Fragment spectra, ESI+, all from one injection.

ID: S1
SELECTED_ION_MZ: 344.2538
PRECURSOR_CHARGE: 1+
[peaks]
70.065 (3.2)
86.096 (100.0) C5H12N+
199.181 (95.3) C11H23N2O+
227.175 (34.6) C12H23N2O2+
231.170 (13.8) C11H23N2O3+
Tentatively Leu-Ile-Val, CCC(C)C(NC(=O)C(N)CC(C)C)C(=O)NC(C(=O)O)C(C)C or a related isomer (C17H33N3O4, [M+H]+). (p = 0.52). Eluted at 570 s.
Structure candidates for C17H33N3O4 [M+H]+, most likely first: Ile-Ile-Val, CCC(C)C(N)C(=O)NC(C(=O)NC(C(=O)O)C(C)C)C(C)CC, p=0.18 | Leu-Ile-Val, CCC(C)C(NC(=O)C(N)CC(C)C)C(=O)NC(C(=O)O)C(C)C, p=0.07 | Ile-Leu-Val, CCC(C)C(N)C(=O)NC(CC(C)C)C(=O)NC(C(=O)O)C(C)C, p=0.07 | Leu-Leu-Val, CC(C)CC(N)C(=O)NC(CC(C)C)C(=O)NC(C(=O)O)C(C)C, p=0.05 | not listed, p=0.63

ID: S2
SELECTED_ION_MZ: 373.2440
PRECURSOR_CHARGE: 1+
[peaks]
86.096 (100.0) C5H12N+
131.118 (36.7) C6H15N2O+
132.102 (7.2) C6H14NO2+
197.128 (5.8) C10H17N2O2+
208.097 (5.0)
213.986 (16.5)
214.155 (6.4) C10H20N3O2+
225.123 (20.6) C11H17N2O3+
242.150 (69.6) C11H20N3O3+
243.134 (11.2) C11H19N2O4+
260.160 (10.6) C11H22N3O4+
356.219 (3.3)
373.242 (4.7) C17H33N4O5+ precursor
Tentatively Gln-Leu-Ile, CCC(C)C(NC(=O)C(CC(C)C)NC(=O)C(N)CCC(N)=O)C(=O)O or a related isomer (C17H32N4O5, [M+H]+). (p = 0.51). Eluted at 573 s.

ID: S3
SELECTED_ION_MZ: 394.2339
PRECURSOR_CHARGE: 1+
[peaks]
70.065 (5.5) C4H8N+
72.081 (22.1) C4H10N+
86.096 (24.3) C5H12N+
87.100 (3.3)
120.081 (5.8) C8H10N+
132.102 (5.1) C6H14NO2+
136.076 (83.9) C8H10NO+
231.170 (3.1)
235.144 (100.0) C13H19N2O2+
249.161 (9.1)
263.139 (26.6) C14H19N2O3+
295.164 (10.4) C15H23N2O4+
Tentatively Tyr-Leu-Val, CC(C)CC(NC(=O)C(N)Cc1ccc(O)cc1)C(=O)NC(C(=O)O)C(C)C or a related isomer (C20H31N3O5, [M+H]+). Likely class: Carboxylic acids and derivatives. (p = 0.52). Eluted at 573 s.
Structure candidates for C20H31N3O5 [M+H]+, most likely first: Tyr-Leu-Val, CC(C)CC(NC(=O)C(N)Cc1ccc(O)cc1)C(=O)NC(C(=O)O)C(C)C, p=0.35 | Tyr-Ile-Val, CCC(C)C(NC(=O)C(N)Cc1ccc(O)cc1)C(=O)NC(C(=O)O)C(C)C, p=0.05 | Tyr-Val-Leu, CC(C)CC(NC(=O)C(NC(=O)C(N)Cc1ccc(O)cc1)C(C)C)C(=O)O, p=0.04 | not listed, p=0.56

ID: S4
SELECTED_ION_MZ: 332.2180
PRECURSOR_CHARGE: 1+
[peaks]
60.045 (6.0) C2H6NO+
86.096 (100.0) C5H12N+
125.107 (3.3)
132.102 (19.4) C6H14NO2+
155.118 (6.2) C8H15N2O+
173.129 (51.9) C8H17N2O2+
183.113 (3.8)
201.123 (59.0) C9H17N2O3+
219.134 (74.1) C9H19N2O4+
314.208 (4.6) C15H28N3O4+
Tentatively Leu-Ser-Ile, CCC(C)C(NC(=O)C(CO)NC(=O)C(N)CC(C)C)C(=O)O or a related isomer (C15H29N3O5, [M+H]+). (p = 0.51). Eluted at 574 s.
Structure candidates for C15H29N3O5 [M+H]+, most likely first: Ile-Ser-Ile, CCC(C)C(N)C(=O)NC(CO)C(=O)NC(C(=O)O)C(C)CC, p=0.11 | Leu-Ser-Leu, CC(C)CC(N)C(=O)NC(CO)C(=O)NC(CC(C)C)C(=O)O, p=0.06 | Ile-Ser-Leu, CCC(C)C(N)C(=O)NC(CO)C(=O)NC(CC(C)C)C(=O)O, p=0.04 | Leu-Ser-Ile, CCC(C)C(NC(=O)C(CO)NC(=O)C(N)CC(C)C)C(=O)O, p=0.04 | not listed, p=0.75

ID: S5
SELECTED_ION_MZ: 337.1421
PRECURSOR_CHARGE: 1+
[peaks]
56.050 (24.0) C3H6N+
86.096 (36.6) C5H12N+
98.060 (51.5) C5H8NO+
132.102 (60.9) C6H14NO2+
136.043 (32.0) C4H10NO2S+
144.102 (3.3)
178.053 (61.1) C6H12NO3S+
206.048 (100.0) C7H12NO4S+
Tentative composition C13H25N2O6S+. Likely class: Carboxylic acids and derivatives. (p = 0.74). Eluted at 576 s.
Structure candidates for C13H24N2O6S [M+H]+, most likely first: CC(=O)NC(CCS(C)(=O)=O)C(=O)NC(CC(C)C)C(=O)O (in silico), p=0.10 | CC(C)CC(NC(=O)CNC(=O)C(C)(C)S(C)(=O)=O)C(=O)O, p=0.05 | not listed, p=0.85

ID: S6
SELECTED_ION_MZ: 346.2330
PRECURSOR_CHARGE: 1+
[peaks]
74.060 (4.0)
86.096 (14.0) C5H12N+
101.071 (5.1) C4H9N2O+
187.144 (100.0) C9H19N2O2+
215.139 (28.8) C10H19N2O3+
245.186 (5.0) C12H25N2O3+
Tentatively Thr-Leu-Ile, CCC(C)C(NC(=O)C(CC(C)C)NC(=O)C(N)C(C)O)C(=O)O or a related isomer (C16H31N3O5, [M+H]+). Likely class: Polypeptides. (p = 0.52). Eluted at 577 s.
Structure candidates for C16H31N3O5 [M+H]+, most likely first: Thr-Ile-Ile, CCC(C)C(NC(=O)C(NC(=O)C(N)C(C)O)C(C)CC)C(=O)O, p=0.13 | Thr-Ile-Leu, CCC(C)C(NC(=O)C(N)C(C)O)C(=O)NC(CC(C)C)C(=O)O, p=0.07 | Thr-Leu-Ile, CCC(C)C(NC(=O)C(CC(C)C)NC(=O)C(N)C(C)O)C(=O)O, p=0.05 | not listed, p=0.75

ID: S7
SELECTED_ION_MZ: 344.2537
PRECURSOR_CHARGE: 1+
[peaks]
86.096 (100.0) C5H12N+
199.180 (81.9) C11H23N2O+
227.175 (41.6) C12H23N2O2+
231.170 (25.2) C11H23N2O3+
Tentatively Leu-Ile-Val, CCC(C)C(NC(=O)C(N)CC(C)C)C(=O)NC(C(=O)O)C(C)C or a related isomer (C17H33N3O4, [M+H]+). (p = 0.52). Eluted at 579 s.
Structure candidates for C17H33N3O4 [M+H]+, most likely first: Ile-Ile-Val, CCC(C)C(N)C(=O)NC(C(=O)NC(C(=O)O)C(C)C)C(C)CC, p=0.18 | Leu-Ile-Val, CCC(C)C(NC(=O)C(N)CC(C)C)C(=O)NC(C(=O)O)C(C)C, p=0.07 | Ile-Leu-Val, CCC(C)C(N)C(=O)NC(CC(C)C)C(=O)NC(C(=O)O)C(C)C, p=0.07 | Leu-Leu-Val, CC(C)CC(N)C(=O)NC(CC(C)C)C(=O)NC(C(=O)O)C(C)C, p=0.05 | not listed, p=0.63

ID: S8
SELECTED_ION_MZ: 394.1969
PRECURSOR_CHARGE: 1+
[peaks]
72.081 (6.4) C4H10N+
86.096 (100.0) C5H12N+
120.081 (13.5) C8H10N+
136.076 (13.8) C8H10NO+
157.134 (4.4) C8H17N2O+
166.086 (24.2) C9H12NO2+
169.098 (5.3) C8H13N2O2+
183.113 (10.3) C9H15N2O2+
201.123 (32.0) C9H17N2O3+
229.118 (45.2) C10H17N2O4+
235.108 (6.1) C12H15N2O3+
235.144 (22.0) C13H19N2O2+
246.075 (3.9)
251.100 (3.7)
263.102 (5.5) C13H15N2O4+
263.138 (5.4) C14H19N2O3+
281.113 (30.2) C13H17N2O5+
297.143 (6.6)
394.194 (41.0) C19H28N3O6+ precursor
Likely formula C19H27N3O6 ([M+H]+, ion C19H28N3O6+). (p = 0.98). Eluted at 581 s.
Structure candidates for C19H27N3O6 [M+H]+, most likely first: Ile-Asp-Phe, CCC(C)C(N)C(=O)NC(CC(=O)O)C(=O)NC(Cc1ccccc1)C(=O)O, p=0.30 | Leu-Asp-Phe, CC(C)CC(N)C(=O)NC(CC(=O)O)C(=O)NC(Cc1ccccc1)C(=O)O, p=0.12 | not listed, p=0.58

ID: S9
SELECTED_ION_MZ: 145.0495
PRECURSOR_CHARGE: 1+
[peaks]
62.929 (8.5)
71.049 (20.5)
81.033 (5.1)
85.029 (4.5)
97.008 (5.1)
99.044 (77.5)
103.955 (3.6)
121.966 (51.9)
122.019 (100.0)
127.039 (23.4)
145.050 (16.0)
Ion formula C6H9O4+; adduct and structure open. Much of the strong signal is not assigned to this ion. Eluted at 582 s.

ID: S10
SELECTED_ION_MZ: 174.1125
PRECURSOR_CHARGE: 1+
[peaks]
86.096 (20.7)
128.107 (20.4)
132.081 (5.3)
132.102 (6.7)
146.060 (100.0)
Likely formula C8H15NO3 ([M+H]+, ion C8H16NO3+). Eluted at 583 s.

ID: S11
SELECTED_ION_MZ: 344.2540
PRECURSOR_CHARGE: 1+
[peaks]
72.081 (24.5) C4H10N+
86.096 (58.4) C5H12N+
185.165 (100.0) C10H21N2O+
199.180 (4.7) C11H23N2O+
213.160 (37.6) C11H21N2O2+
245.186 (10.2) C12H25N2O3+
Tentatively Val-Leu-Ile, CCC(C)C(NC(=O)C(CC(C)C)NC(=O)C(N)C(C)C)C(=O)O or a related isomer (C17H33N3O4, [M+H]+). Likely class: Polypeptides. (p = 0.51). Eluted at 586 s.

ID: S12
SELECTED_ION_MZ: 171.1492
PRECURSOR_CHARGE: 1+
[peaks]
55.055 (1.6)
72.044 (23.8) C3H6NO+
72.081 (1.7)
83.086 (5.6) C6H11+
89.071 (48.6) C3H9N2O+
148.019 (1.7)
171.149 (100.0) C9H19N2O+ precursor
Likely formula C9H18N2O ([M+H]+, ion C9H19N2O+). (p = 0.90). Eluted at 588 s.
Structure candidates for C9H18N2O [M+H]+, most likely first: 3-Cyclohexyl-1,1-dimethylurea, CN(C)C(=O)NC1CCCCC1, p=0.28 | not listed, p=0.72

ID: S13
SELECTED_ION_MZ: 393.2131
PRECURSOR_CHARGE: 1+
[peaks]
86.096 (30.6) C5H12N+
120.081 (18.2) C8H10N+
141.102 (4.3) C7H13N2O+
143.118 (7.9) C7H15N2O+
155.118 (9.2) C8H15N2O+
166.086 (9.3) C9H12NO2+
183.113 (10.7) C9H15N2O2+
200.139 (100.0) C9H18N3O2+
223.108 (6.2) C11H15N2O3+
228.134 (18.4) C10H18N3O3+
262.118 (5.2) C13H16N3O3+
359.158 (3.6)
393.214 (5.5) C19H29N4O5+ precursor
Tentatively Asn-Ile-Phe, CCC(C)C(NC(=O)C(N)CC(N)=O)C(=O)NC(Cc1ccccc1)C(=O)O or a related isomer (C19H28N4O5, [M+H]+). Likely class: Polypeptides. (p = 0.52). Eluted at 590 s.
Structure candidates for C19H28N4O5 [M+H]+, most likely first: Asn-Ile-Phe, CCC(C)C(NC(=O)C(N)CC(N)=O)C(=O)NC(Cc1ccccc1)C(=O)O, p=0.09 | Asn-Leu-Phe, CC(C)CC(NC(=O)C(N)CC(N)=O)C(=O)NC(Cc1ccccc1)C(=O)O, p=0.08 | not listed, p=0.83

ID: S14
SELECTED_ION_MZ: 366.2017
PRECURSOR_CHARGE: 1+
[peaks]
86.096 (12.4) C5H12N+
120.081 (5.9) C8H10N+
166.086 (11.3) C9H12NO2+
173.128 (100.0) C8H17N2O2+
201.123 (20.2) C9H17N2O3+
253.152 (4.9)
Tentatively Ser-Leu-Phe, CC(C)CC(NC(=O)C(N)CO)C(=O)NC(Cc1ccccc1)C(=O)O or a related isomer (C18H27N3O5, [M+H]+). Likely class: Polypeptides. (p = 0.53). Eluted at 592 s.
Structure candidates for C18H27N3O5 [M+H]+, most likely first: Ser-Leu-Phe, CC(C)CC(NC(=O)C(N)CO)C(=O)NC(Cc1ccccc1)C(=O)O, p=0.26 | Ser-Ile-Phe, CCC(C)C(NC(=O)C(N)CO)C(=O)NC(Cc1ccccc1)C(=O)O, p=0.07 | not listed, p=0.67

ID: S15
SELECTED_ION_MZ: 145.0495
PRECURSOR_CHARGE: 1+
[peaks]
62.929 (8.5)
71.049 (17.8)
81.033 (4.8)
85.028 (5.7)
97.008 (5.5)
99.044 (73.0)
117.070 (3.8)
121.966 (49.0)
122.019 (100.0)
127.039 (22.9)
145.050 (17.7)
Ion formula C6H9O4+; adduct and structure open. May be an in-source fragment. Much of the strong signal is not assigned to this ion. Eluted at 593 s.

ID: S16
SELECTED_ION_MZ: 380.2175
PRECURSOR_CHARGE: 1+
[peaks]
70.065 (7.5) C4H8N+
74.060 (23.3) C3H8NO+
85.028 (4.6) C4H5O2+
86.060 (3.9)
86.096 (89.4) C5H12N+
120.081 (20.4) C8H10N+
120.975 (3.7)
125.107 (4.8) C7H13N2+
142.123 (23.9) C8H16NO+
152.107 (13.6) C9H14NO+
166.086 (42.2) C9H12NO2+
169.133 (14.1) C9H17N2O+
187.144 (100.0) C9H19N2O2+
197.128 (10.5) C10H17N2O2+
215.139 (89.0) C10H19N2O3+
221.128 (3.6)
249.123 (7.4) C13H17N2O3+
267.134 (71.3) C13H19N2O4+
277.118 (11.6) C14H17N2O4+
320.733 (3.6)
362.207 (8.3) C19H28N3O4+
380.221 (5.8) C19H30N3O5+ precursor
Tentatively Ile-Thr-Phe, CCC(C)C(N)C(=O)NC(C(=O)NC(Cc1ccccc1)C(=O)O)C(C)O or a related isomer (C19H29N3O5, [M+H]+). Likely class: Polypeptides. (p = 0.57). Eluted at 593 s.
Structure candidates for C19H29N3O5 [M+H]+, most likely first: Ile-Thr-Phe, CCC(C)C(N)C(=O)NC(C(=O)NC(Cc1ccccc1)C(=O)O)C(C)O, p=0.57 | Leu-Thr-Phe, CC(C)CC(N)C(=O)NC(C(=O)NC(Cc1ccccc1)C(=O)O)C(C)O, p=0.08 | not listed, p=0.35

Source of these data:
Species: Homo sapiens
Method: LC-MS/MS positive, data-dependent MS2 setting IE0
Material: vaginal fluid
Project: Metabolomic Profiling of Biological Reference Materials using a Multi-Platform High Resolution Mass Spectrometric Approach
